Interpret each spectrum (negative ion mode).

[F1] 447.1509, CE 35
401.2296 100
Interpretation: Best ion formula, uncertain: C19H27O12-. This scan alone may not settle the call. Much of the strong signal is not assigned to this ion. Eluted at 38.0 min.

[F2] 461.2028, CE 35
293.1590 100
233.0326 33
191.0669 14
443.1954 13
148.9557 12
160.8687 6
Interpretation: Best ion formula, uncertain: C21H33O11-. This scan alone may not settle the call. Eluted at 38.0 min.

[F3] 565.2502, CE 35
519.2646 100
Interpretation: Best ion formula, uncertain: C25H41O14-. This ion alone may not settle the call. Much of the strong signal is not assigned to this ion. Eluted at 38.3 min.

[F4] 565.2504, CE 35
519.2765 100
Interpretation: Best ion formula, uncertain: C25H41O14-. This ion alone may not settle the call. Much of the strong signal is not assigned to this ion. Eluted at 38.3 min.

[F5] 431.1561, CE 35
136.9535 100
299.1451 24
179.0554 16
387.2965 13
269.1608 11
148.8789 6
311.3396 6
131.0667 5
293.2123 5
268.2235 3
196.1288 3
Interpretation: Best ion formula, uncertain: C19H27O11-. This scan alone may not settle the call. Much of the strong signal is not assigned to this ion. Eluted at 37.8 min.

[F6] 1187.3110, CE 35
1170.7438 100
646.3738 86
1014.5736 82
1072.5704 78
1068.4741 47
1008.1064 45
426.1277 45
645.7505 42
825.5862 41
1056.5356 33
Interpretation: Composition C54H59O30-; not identified further. This ion alone may not settle the call. Much of the strong signal is not assigned to this ion. Eluted at 37.7 min.

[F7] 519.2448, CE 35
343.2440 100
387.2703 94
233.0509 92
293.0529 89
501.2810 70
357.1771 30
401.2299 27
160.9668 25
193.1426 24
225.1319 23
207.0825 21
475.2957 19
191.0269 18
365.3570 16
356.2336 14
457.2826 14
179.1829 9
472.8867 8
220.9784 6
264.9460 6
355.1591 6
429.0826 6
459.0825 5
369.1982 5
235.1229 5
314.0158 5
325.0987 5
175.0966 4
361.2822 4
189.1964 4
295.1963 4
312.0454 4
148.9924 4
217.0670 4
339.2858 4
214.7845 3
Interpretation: Best ion formula, uncertain: C24H39O12-. This ion alone may not settle the call. Much of the strong signal is not assigned to this ion. Eluted at 38.0 min.

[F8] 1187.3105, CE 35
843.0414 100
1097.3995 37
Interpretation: Likely Vicenin 2, O=c1cc(-c2ccc(O)cc2)oc2c(C3OC(CO)C(O)C(O)C3O)c(O)c(C3OC(CO)C(O)C(O)C3O)c(O)c12 or a close isomer (C27H30O15, [2M-H]-). This ion alone may not settle the call. Eluted at 37.7 min.

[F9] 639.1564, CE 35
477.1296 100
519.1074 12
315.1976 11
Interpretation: Best ion formula, uncertain: C28H31O17-. This ion alone may not settle the call. Eluted at 37.8 min.

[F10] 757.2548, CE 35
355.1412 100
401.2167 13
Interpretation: Main product ions: 401.2167 C20H33O8-, 355.1412 C17H23O8-. Best ion formula, uncertain: C34H45O19-. Eluted at 38.2 min.

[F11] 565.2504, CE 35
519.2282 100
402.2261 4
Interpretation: Best ion formula, uncertain: C25H41O14-. This scan alone may not settle the call. Much of the strong signal is not assigned to this ion. Eluted at 37.9 min.

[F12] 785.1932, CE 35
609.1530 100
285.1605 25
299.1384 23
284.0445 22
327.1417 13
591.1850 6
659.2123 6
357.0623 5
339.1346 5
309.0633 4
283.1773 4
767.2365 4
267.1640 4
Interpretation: Best ion formula, uncertain: C37H37O19-. This scan alone may not settle the call. Much of the strong signal is not assigned to this ion. Eluted at 37.7 min.

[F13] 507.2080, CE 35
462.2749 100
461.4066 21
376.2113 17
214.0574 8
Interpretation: Best ion formula, uncertain: C22H35O13-. This ion alone may not settle the call. Much of the strong signal is not assigned to this ion. Eluted at 38.0 min.

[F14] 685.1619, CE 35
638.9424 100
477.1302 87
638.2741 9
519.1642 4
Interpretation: Best ion formula, uncertain: C29H33O19-. This scan alone may not settle the call. Much of the strong signal is not assigned to this ion. Eluted at 37.9 min.

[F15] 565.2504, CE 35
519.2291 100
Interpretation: Best ion formula, uncertain: C25H41O14-. This ion alone may not settle the call. Much of the strong signal is not assigned to this ion. Eluted at 38.3 min.

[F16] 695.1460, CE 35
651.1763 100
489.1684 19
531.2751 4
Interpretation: Composition C30H31O19-; not identified further. This scan alone may not settle the call. Much of the strong signal is not assigned to this ion. Eluted at 38.4 min.

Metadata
Listed for the study as a whole: Petroselinum crispum, blank sample
Instrument: LTQ-FT (Thermo Fisher Scientific)
Sample metadata: treatment: greenhouse grown, 34S labeled; cultivar: Paramount; tissue: shoot
Data set: LC-MS analysis of parsley
